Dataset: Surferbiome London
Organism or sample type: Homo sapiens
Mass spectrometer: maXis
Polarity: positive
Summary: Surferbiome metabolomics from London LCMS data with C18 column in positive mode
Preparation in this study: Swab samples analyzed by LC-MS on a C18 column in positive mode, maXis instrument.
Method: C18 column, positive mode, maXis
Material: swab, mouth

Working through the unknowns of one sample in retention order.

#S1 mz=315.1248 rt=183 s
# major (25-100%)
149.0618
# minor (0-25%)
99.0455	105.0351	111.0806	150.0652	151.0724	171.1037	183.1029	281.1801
Ion formula C18H19O5+; adduct and structure open. A better scan would help confirm this. Much of the strong signal is not assigned to this ion.

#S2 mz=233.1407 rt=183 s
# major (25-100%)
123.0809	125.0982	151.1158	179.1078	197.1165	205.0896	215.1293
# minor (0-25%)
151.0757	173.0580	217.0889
Losses from the precursor: H2O to 215.1293, 3 H2O to 179.1078.

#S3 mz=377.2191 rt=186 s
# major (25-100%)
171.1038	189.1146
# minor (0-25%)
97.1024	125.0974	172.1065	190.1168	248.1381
Ion formula probably C18H33O8+. This ion alone may not settle the call. Much of the strong signal is not assigned to this ion.

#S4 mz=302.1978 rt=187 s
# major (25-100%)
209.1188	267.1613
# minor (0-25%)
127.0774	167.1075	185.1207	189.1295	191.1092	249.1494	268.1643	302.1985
Ion formula C15H28NO5+; adduct and structure open. A better scan would help confirm this.

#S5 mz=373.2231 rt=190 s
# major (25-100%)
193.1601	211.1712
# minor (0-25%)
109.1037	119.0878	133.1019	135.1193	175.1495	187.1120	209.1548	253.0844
C19H33O7+; most likely C19H32O7 as [M+H]+. No structure assigned.

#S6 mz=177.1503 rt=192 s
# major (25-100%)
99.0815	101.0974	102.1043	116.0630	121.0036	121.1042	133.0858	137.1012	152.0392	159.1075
By mass alone: 133.0858 C6H13O3+.

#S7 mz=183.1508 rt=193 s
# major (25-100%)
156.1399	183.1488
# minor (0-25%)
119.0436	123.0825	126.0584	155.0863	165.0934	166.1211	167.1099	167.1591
Losses from the precursor: HCN to 156.1399.

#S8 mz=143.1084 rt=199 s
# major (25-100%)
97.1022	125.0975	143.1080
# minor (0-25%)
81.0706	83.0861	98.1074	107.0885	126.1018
Losses from the precursor: H2O to 125.0975, CH2O2 to 97.1022. By mass alone: 83.0861 C6H11+.

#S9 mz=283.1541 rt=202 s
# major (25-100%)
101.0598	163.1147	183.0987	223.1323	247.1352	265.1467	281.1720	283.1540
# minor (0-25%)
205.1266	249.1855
Ion formula C15H23O5+; adduct and structure open. Much of the strong signal is not assigned to this ion.

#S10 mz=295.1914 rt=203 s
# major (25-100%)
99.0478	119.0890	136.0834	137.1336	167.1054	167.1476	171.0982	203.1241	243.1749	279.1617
Ion formula probably C17H27O4+. A better scan would help confirm this. Much of the strong signal is not assigned to this ion.

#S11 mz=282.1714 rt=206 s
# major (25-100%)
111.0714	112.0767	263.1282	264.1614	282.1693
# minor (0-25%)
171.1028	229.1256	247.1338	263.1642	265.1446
Ion formula probably C15H24NO4+. A better scan would help confirm this.

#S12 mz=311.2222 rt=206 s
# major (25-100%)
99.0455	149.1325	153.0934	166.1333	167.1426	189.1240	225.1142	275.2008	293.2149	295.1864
C18H31O4+; most likely C18H30O4 as [M+H]+. No structure assigned. Much of the strong signal is not assigned to this ion.

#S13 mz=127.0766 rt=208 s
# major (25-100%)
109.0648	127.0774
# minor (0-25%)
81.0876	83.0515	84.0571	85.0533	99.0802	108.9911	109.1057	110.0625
Losses from the precursor: H2O to 109.0648, CO to 99.0802. By mass alone: 109.0648 C7H9O+, 99.0802 C6H11O+.

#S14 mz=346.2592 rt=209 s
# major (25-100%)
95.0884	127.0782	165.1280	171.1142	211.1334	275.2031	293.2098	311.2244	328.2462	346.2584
Ion formula probably C18H36NO5+. Much of the strong signal is not assigned to this ion.

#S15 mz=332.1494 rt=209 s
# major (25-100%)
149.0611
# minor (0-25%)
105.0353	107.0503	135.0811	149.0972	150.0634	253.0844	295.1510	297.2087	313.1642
Ion formula C18H22NO5+; adduct and structure open.

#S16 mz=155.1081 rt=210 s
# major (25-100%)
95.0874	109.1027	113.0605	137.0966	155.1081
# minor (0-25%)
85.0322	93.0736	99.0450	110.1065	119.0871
Losses from the precursor: H2O to 137.0966, C3H6 to 113.0605, CH2O2 to 109.1027, C2H4O2 to 95.0874.

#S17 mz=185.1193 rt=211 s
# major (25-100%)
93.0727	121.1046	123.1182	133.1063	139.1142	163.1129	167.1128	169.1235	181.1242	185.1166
No annotation.

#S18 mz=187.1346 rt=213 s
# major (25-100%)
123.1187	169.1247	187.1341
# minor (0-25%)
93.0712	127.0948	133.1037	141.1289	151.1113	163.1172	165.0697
Losses from the precursor: CH2O2 to 141.1289, CH2O2 + H2O to 123.1187.

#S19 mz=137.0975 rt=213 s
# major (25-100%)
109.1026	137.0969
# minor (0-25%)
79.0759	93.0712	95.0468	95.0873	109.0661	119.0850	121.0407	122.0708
Losses from the precursor: CO to 109.1026, C2H4 to 109.0661, C2H2O to 95.0873. By mass alone: 119.0850 C9H11+.

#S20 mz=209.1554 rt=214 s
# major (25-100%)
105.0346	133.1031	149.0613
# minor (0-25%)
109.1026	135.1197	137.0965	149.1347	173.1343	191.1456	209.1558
Losses from the precursor: 2 H2O to 173.1343. By mass alone: 137.0965 C9H13O+.

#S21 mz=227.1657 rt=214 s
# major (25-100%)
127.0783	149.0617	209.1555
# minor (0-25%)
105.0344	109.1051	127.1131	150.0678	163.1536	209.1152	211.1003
Ion formula probably C13H23O3+. A better scan would help confirm this. Much of the strong signal is not assigned to this ion.

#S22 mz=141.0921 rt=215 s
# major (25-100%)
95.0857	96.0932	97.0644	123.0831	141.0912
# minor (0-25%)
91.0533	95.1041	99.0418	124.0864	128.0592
Ion formula probably C8H13O2+. Possibly formed in the source.

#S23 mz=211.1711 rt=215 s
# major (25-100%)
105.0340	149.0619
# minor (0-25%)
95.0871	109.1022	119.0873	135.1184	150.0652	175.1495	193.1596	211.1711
Losses from the precursor: H2O to 193.1596, 2 H2O to 175.1495.

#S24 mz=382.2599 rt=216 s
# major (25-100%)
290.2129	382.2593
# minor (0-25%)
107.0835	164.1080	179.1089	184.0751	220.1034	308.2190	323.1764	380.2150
Ion formula probably C21H36NO5+. A better scan would help confirm this.

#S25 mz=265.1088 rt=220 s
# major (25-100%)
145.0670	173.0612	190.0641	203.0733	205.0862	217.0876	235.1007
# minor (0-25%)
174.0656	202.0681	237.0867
Losses from the precursor: C2H4O2 to 205.0862.

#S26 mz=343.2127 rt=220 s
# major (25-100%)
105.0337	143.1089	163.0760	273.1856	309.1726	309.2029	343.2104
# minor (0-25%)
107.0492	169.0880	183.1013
By mass alone: 107.0492 C7H7O+.

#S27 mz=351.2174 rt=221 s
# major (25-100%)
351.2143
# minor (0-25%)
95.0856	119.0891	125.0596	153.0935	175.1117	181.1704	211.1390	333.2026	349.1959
C20H31O5+; most likely C20H30O5 as [M+H]+. No structure assigned.

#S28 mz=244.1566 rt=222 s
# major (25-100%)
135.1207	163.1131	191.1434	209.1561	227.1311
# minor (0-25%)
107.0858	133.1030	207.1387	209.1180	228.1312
Losses from the precursor: H2O + NH3 to 209.1180. By mass alone: 107.0858 C8H11+.

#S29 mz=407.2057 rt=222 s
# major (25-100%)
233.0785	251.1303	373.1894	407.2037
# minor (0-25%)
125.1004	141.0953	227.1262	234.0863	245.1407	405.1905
Not annotated.

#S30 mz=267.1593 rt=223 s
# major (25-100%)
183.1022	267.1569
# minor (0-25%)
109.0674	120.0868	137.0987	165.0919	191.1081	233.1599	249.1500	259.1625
Ion formula probably C15H23O4+.

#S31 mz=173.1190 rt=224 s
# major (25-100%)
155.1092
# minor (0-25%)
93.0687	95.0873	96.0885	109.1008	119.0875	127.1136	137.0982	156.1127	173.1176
Losses from the precursor: 3 H2O to 119.0875. By mass alone: 109.1008 C8H13+.

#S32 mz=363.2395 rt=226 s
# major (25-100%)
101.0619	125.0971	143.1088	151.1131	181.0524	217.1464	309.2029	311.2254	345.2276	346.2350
Losses from the precursor: H2O to 345.2276.

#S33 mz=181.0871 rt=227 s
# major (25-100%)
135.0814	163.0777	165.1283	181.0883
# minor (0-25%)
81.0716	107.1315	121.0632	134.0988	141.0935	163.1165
Losses from the precursor: CH2O2 to 135.0814.

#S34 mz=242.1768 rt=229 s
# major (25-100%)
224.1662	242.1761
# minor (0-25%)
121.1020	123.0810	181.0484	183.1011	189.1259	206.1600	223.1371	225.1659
Losses from the precursor: H2O to 224.1662, C3H9N to 183.1011.
